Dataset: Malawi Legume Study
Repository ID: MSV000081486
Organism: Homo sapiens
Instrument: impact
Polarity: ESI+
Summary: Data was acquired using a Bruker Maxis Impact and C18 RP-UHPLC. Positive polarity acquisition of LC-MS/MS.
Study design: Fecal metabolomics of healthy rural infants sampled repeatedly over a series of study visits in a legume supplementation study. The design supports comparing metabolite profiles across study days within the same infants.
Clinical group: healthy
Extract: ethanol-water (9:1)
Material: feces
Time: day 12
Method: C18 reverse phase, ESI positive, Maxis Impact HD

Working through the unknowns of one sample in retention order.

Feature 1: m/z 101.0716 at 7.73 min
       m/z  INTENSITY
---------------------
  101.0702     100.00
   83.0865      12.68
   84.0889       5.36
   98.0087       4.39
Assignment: C4H9N2O+; most likely C4H8N2O as [M+H]+. No structure assigned.

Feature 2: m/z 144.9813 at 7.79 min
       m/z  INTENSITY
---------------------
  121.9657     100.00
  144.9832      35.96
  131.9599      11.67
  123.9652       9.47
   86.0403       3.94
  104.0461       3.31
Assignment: Reads as inorganic or metal-containing ion. Estimated probability 0.80.

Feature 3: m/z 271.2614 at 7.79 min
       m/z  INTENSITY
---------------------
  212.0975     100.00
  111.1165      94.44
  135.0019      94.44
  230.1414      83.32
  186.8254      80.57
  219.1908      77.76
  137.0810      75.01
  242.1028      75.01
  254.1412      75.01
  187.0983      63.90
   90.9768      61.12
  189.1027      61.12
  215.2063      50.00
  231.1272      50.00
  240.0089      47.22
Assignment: Tentative composition C17H35O2+. This scan alone may not settle the call.

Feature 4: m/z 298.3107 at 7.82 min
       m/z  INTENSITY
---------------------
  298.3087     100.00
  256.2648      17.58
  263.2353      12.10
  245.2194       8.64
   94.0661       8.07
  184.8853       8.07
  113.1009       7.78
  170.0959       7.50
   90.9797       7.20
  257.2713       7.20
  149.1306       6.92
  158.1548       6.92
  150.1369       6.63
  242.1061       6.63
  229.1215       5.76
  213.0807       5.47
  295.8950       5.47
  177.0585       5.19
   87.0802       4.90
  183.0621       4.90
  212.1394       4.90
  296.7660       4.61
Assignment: Tentative composition C19H40NO+.

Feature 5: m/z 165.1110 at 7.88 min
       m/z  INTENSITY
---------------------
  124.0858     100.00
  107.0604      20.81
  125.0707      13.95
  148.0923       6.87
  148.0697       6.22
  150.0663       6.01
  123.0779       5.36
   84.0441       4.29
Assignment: Tentative composition C8H13N4+. Estimated probability 0.89.
Fragment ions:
  m/z 124.0858 C6H10N3+ (loss of C2H3N)
  m/z 107.0604 C6H7N2+ (loss of C2H6N2)

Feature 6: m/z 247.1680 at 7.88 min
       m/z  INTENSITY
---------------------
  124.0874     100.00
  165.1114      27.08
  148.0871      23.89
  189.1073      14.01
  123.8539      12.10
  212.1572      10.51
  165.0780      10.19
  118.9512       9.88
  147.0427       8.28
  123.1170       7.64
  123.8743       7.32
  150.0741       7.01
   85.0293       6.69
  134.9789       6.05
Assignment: The ion is C12H19N6+. This scan alone may not settle the call. Estimated probability 0.95.
Fragment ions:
  m/z 148.0871 C8H10N3+ (loss of C4H9N3)
  m/z 124.0874 C6H10N3+

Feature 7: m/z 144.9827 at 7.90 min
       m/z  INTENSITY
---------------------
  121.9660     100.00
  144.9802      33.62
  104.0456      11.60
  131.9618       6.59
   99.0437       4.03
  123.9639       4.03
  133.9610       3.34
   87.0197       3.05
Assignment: Reads as inorganic or metal-containing ion. Estimated probability 0.80.

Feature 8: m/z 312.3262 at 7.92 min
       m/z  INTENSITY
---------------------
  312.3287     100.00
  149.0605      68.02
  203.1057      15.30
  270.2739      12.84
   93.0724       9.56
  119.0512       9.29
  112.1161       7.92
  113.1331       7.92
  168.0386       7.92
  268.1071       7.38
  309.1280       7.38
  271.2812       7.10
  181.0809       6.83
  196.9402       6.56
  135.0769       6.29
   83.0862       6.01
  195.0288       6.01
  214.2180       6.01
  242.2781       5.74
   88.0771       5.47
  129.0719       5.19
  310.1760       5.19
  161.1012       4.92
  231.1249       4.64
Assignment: Tentative composition C20H42NO+. This scan alone may not settle the call.

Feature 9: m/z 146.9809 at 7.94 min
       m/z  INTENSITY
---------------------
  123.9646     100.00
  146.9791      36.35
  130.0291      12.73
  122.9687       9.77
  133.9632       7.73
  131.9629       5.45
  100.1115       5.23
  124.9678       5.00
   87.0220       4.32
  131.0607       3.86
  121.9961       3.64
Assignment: Reads as inorganic or metal-containing ion. Estimated probability 0.80.

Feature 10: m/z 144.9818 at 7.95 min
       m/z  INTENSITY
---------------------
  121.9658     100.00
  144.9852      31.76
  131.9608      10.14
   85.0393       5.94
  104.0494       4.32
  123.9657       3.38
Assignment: Reads as inorganic or metal-containing ion. Estimated probability 0.80.

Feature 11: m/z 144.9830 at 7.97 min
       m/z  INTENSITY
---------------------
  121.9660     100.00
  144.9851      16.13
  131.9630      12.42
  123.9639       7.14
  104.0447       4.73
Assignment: Reads as inorganic or metal-containing ion. Estimated probability 0.80.

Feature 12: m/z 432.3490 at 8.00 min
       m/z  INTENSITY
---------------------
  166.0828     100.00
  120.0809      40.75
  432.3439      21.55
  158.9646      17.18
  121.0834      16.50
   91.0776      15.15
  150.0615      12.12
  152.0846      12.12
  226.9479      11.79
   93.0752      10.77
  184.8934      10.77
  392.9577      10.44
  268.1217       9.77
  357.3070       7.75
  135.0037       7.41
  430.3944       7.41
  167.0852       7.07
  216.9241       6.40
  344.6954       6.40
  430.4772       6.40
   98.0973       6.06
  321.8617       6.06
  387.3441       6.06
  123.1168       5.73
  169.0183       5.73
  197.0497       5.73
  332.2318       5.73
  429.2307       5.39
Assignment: The ion is C27H46NO3+. Much of the strong signal is not assigned to this ion.

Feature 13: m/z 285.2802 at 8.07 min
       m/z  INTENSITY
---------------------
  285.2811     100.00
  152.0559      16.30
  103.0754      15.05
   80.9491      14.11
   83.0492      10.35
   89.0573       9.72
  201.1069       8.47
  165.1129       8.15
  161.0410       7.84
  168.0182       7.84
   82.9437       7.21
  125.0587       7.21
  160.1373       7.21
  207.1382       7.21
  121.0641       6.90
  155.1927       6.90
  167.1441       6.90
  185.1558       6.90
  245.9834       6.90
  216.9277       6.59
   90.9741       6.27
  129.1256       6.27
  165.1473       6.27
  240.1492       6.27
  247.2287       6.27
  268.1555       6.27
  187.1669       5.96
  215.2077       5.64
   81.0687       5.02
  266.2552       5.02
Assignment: The ion is C18H37O2+. This scan alone may not settle the call.

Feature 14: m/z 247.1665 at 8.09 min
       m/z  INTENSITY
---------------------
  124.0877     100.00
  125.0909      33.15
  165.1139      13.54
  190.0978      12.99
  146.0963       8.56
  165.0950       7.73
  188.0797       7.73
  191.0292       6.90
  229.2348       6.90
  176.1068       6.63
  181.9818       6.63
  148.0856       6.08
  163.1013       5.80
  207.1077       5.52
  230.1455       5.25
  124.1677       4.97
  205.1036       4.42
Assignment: The ion is C12H19N6+. This scan alone may not settle the call. Estimated probability 0.95.
Fragment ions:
  m/z 165.1139 C8H13N4+ (loss of C4H6N2)
  m/z 124.0877 C6H10N3+

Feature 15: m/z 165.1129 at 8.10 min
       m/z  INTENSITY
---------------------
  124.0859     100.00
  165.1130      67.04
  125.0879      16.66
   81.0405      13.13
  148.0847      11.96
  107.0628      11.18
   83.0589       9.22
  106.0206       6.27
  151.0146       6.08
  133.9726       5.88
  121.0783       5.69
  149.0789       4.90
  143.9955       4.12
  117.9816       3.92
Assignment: Tentative composition C8H13N4+. This scan alone may not settle the call. Estimated probability 0.54.
Fragment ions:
  m/z 165.1130 C8H13N4+ (precursor)
  m/z 124.0859 C6H10N3+ (loss of C2H3N)
